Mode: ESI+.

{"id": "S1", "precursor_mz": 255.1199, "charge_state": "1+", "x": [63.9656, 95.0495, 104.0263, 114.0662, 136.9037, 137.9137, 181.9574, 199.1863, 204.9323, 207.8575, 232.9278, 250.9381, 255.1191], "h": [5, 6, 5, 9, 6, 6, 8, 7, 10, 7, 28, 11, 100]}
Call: Fragments with one fitting formula: 114.0662 C4H8N3O+. tR 3.6 min.

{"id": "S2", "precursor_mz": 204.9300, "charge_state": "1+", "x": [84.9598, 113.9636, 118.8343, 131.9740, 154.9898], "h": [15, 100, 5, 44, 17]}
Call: Likely inorganic or metal-containing ion. tR 12.2 min.

{"id": "S3", "precursor_mz": 370.3313, "charge_state": "1+", "x": [80.9481, 86.0963, 132.1018, 144.8276, 290.1224, 300.8141], "h": [11, 100, 61, 7, 7, 7], "annotation": ["", "C5H12N+", "C6H14NO2+", "", "", ""]}
Call: Ion C22H44NO3+, likely [M+H]+ of C22H43NO3; structure open. Likely class: Carboxylic acids and derivatives. tR 8.2 min.
Possible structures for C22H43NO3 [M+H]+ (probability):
- Leu-C16:0, CCCCCCCCCCCCCCCC(=O)NC(CC(C)C)C(=O)O (0.20)
- none of these (0.80)

{"id": "S4", "precursor_mz": 229.0497, "charge_state": "1+", "x": [77.9404, 83.0539, 157.0648, 185.0593, 229.0493], "h": [2, 2, 29, 30, 100], "annotation": ["", "", "C11H9O+ (loss of C2O3)", "C12H9O2+ (loss of CO2)", "C13H9O4+ precursor"]}
Call: Ion C13H9O4+, likely [M+H]+ of C13H8O4; structure open. tR 2.8 min.
Possible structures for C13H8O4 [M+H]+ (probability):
- Urolithin, O=c1oc2cc(O)ccc2c2ccc(O)cc12 (0.38)
- benzo[f][2]benzofuran-4-yl hydrogen carbonate, O=C(O)Oc1c2ccccc2cc2cocc12 (0.03)
- none of these (0.59)

{"id": "S5", "precursor_mz": 430.2956, "charge_state": "1+", "x": [76.0395, 79.0546, 95.0857, 118.0221, 119.0853, 158.0814, 159.1164, 199.1480, 209.1325, 211.1488, 213.1640, 227.1428, 227.1796, 265.1967, 296.0706, 319.2414, 337.2505, 412.2838, 430.2958], "h": [59, 7, 9, 8, 8, 42, 12, 34, 17, 12, 11, 14, 11, 9, 8, 50, 77, 100, 9], "annotation": ["C2H6NO2+", "C6H7+", "C7H11+", "", "C9H11+", "C7H12NO3+ (piece *C(C)CCC(=O)NCC(=O)O)", "C12H15+", "C15H19+", "C16H17+", "C16H19+", "C16H21+", "C16H19O+", "C17H23+", "", "", "C24H31+", "", "C26H38NO3+ (loss of H2O)", "C26H40NO4+ precursor"]}
Call: [M+H-2H2O]+ of C26H43NO6, probably glycocholic acid, CC(CCC(=O)NCC(=O)O)C1CCC2C3C(O)CC4CC(O)CCC4(C)C3CC(O)C12C. Likely class: Steroids and steroid derivatives. tR 4.5 min.
Possible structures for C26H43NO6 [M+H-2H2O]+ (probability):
- glycocholic acid, CC(CCC(=O)NCC(=O)O)C1CCC2C3C(O)CC4CC(O)CCC4(C)C3CC(O)C12C (0.84)
- none of these (0.16)

{"id": "S6", "precursor_mz": 191.1066, "charge_state": "1+", "x": [93.0708, 105.0700, 107.0856, 109.0649, 121.0648, 121.1009, 131.0855, 135.1169, 137.1000, 145.1008, 148.0523, 163.0751, 163.1122, 168.1729, 173.0960, 191.1059], "h": [6, 9, 9, 9, 8, 8, 9, 7, 5, 43, 8, 10, 47, 6, 36, 100], "annotation": ["C7H9+ (loss of C5H6O2)", "C8H9+ (loss of C4H6O2)", "C8H11+ (loss of C4H4O2)", "C7H9O+ (loss of C5H6O)", "C8H9O+ (loss of C4H6O)", "C9H13+ (loss of C3H2O2)", "C10H11+ (loss of C2H4O2)", "C10H15+ (loss of C2O2)", "", "C11H13+ (loss of CH2O2)", "C9H8O2+•", "C10H11O2+ (loss of C2H4)", "C11H15O+ (loss of CO)", "", "C12H13O+ (loss of H2O)", "C12H15O2+ precursor"]}
Call: The ion is C12H15O2+. This scan alone may not settle the call. tR 3.5 min.

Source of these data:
Organism: Homo sapiens
Mass spectrometer: Q Exactive
Preparation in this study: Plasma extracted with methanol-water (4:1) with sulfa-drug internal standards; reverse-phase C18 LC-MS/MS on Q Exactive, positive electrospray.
Method: C18 positive mode Q Exactive
Clinical group: sleep deprivation
Sampling clock time: 11:15
Material: blood plasma
Time: Visit1
Extract: methanol-water (4:1)
Dataset: ONR Primary - Human-Plasma
